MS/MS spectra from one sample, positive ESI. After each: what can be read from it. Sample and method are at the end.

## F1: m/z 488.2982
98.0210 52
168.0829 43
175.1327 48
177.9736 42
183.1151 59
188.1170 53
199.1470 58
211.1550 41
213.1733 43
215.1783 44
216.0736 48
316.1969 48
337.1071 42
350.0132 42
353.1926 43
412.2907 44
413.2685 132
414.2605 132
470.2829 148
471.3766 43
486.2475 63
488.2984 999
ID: Ion C26H43NNaO6+, likely [M+Na]+ of C26H43NO6; structure open. Elutes at 5.0 min.
Peaks: 98.0210 C2H5NNaO2+; 175.1327 C9H19O3+; 353.1926 C17H30NaO6+; 414.2605 C23H37NNaO4+ loss of C3H6O2; 488.2984 C26H43NNaO6+ (precursor)

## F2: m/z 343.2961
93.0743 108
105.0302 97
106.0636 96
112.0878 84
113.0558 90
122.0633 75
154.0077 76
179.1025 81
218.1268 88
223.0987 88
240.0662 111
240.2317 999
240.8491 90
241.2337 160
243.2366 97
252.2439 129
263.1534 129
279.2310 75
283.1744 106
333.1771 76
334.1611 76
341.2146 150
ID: Tentative composition C19H39N2O3+. Likely class: Carboxylic acids and derivatives. Elutes at 5.4 min.
Peaks: 105.0302 C2H5N2O3+; 240.2317 C15H30NO+; 279.2310 C18H31O2+ loss of CH8N2O

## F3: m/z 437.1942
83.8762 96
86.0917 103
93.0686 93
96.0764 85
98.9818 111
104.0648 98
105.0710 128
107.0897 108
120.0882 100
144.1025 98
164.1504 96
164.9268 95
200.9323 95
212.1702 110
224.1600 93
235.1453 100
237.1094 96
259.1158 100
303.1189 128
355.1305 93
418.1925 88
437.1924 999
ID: Tentative composition C24H30NaO6+. A better scan would help confirm this. Elutes at 6.0 min.

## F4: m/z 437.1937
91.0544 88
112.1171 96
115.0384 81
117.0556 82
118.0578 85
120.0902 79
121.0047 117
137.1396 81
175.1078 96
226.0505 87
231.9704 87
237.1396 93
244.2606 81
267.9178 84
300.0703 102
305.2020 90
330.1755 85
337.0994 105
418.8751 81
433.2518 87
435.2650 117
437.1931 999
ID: Tentative composition C24H30NaO6+. A better scan would help confirm this. Elutes at 6.0 min.

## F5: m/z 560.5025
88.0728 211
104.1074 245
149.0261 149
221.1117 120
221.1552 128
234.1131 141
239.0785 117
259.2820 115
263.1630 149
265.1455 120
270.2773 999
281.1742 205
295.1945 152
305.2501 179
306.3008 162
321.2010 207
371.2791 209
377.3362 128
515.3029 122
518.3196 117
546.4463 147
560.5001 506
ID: Composition C34H67NNaO3+; not identified further. Another ion of the same compound would help confirm this. Elutes at 8.2 min.

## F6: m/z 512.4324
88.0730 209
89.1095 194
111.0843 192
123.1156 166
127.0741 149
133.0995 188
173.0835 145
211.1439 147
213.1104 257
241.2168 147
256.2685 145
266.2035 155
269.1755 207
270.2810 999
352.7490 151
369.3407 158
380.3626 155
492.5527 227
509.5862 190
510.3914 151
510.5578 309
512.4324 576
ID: Tentative composition C30H58NO5+. The call may need more than this one scan. Elutes at 8.4 min.

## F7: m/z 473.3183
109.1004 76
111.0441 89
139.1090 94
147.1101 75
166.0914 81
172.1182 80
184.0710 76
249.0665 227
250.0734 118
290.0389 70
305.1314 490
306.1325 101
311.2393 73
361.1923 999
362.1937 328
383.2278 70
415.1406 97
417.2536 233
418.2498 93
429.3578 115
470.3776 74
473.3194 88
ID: Ion C29H46O3P+, likely [M+H]+ of C29H45O3P; structure open. A better scan would help confirm this. Elutes at 10.0 min.
Possible structures for C29H45O3P [M+H]+ (probability): 0.22 CC(C)(C)c1ccc(OP(C)(=O)Oc2ccc(C(C)(C)C)cc2C(C)(C)C)c(C(C)(C)C)c1; 0.12 bis(2,4-ditert-butylphenyl) methyl phosphite, COP(Oc1ccc(C(C)(C)C)cc1C(C)(C)C)Oc1ccc(C(C)(C)C)cc1C(C)(C)C; 0.10 Cc1cc(C(C)(C)C)c(OP(O)Oc2ccc(C(C)(C)C)cc2C(C)(C)C)c(C(C)(C)C)c1; 0.56 something else
Peaks: 109.1004 C8H13+; 305.1314 C17H22O3P+; 361.1923 C21H30O3P+; 473.3194 C29H46O3P+ (precursor)

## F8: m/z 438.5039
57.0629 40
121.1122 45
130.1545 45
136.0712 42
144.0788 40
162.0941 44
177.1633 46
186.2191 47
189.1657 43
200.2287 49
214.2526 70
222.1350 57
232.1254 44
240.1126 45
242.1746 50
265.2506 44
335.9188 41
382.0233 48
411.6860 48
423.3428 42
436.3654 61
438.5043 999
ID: Tentative composition C30H64N+. Elutes at 10.0 min.

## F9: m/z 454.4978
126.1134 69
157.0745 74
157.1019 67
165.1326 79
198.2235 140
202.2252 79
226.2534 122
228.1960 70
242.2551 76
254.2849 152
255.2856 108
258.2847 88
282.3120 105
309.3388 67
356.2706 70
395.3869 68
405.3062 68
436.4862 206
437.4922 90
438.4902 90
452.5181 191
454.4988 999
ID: Tentative composition C30H64NO+. Elutes at 10.8 min.

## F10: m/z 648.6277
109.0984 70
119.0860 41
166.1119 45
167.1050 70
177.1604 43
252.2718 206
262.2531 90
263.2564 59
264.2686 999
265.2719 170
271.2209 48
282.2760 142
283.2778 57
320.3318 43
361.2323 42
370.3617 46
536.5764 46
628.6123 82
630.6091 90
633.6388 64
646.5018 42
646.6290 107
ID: Ion C42H82NO3+, likely [M+H]+ of C42H81NO3; structure open. Likely class: Sphingolipids. Elutes at 11.0 min.
Peaks: 119.0860 C9H11+; 262.2531 C18H32N+; 264.2686 C18H34N+; 320.3318 C22H42N+; 536.5764 C36H74NO+

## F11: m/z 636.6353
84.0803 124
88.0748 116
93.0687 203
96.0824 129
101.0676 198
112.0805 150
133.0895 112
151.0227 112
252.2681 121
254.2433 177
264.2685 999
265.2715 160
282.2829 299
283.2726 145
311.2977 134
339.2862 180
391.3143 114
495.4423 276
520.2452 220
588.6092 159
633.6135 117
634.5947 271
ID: Low-mass fragments fit 84.0803 C5H10N+. No confident formula. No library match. Elutes at 11.1 min.

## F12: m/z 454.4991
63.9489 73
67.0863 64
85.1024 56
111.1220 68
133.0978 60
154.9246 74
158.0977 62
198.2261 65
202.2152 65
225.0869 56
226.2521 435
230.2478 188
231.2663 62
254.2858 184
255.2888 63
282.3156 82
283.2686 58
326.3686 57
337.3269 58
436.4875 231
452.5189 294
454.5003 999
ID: Tentative composition C30H64NO+. Elutes at 11.3 min.

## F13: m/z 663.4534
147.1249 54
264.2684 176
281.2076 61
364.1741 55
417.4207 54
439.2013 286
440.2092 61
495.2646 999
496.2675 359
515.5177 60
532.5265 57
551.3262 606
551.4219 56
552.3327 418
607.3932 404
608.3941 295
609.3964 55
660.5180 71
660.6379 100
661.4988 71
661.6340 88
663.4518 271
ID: Composition C42H64O4P+; not identified further. A better scan would help confirm this. Elutes at 11.5 min.

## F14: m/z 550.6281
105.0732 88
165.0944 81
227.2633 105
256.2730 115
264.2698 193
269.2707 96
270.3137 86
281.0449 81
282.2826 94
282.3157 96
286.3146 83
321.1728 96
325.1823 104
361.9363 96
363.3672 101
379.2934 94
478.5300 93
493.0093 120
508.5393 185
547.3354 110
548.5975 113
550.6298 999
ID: Tentative composition C38H80N+. Elutes at 11.7 min.

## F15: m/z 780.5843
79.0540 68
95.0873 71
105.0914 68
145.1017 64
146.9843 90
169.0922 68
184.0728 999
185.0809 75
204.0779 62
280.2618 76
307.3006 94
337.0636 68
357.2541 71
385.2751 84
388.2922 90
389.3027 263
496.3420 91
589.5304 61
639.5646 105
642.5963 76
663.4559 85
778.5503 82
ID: Neutral losses: C2H8NO4P to 639.5646. Low-mass fragments fit 145.1017 C11H13+, 105.0914 C5H13O2+, 79.0540 C6H7+. No confident formula. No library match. Elutes at 12.3 min.

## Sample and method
Species: Homo sapiens sputum microbiota with fermented food microbes
Acquired on: maXis
Treatment: co-culture with fermented food FF13
Material: cystic fibrosis sputum
Title: CF Sputum vs. Food
Repository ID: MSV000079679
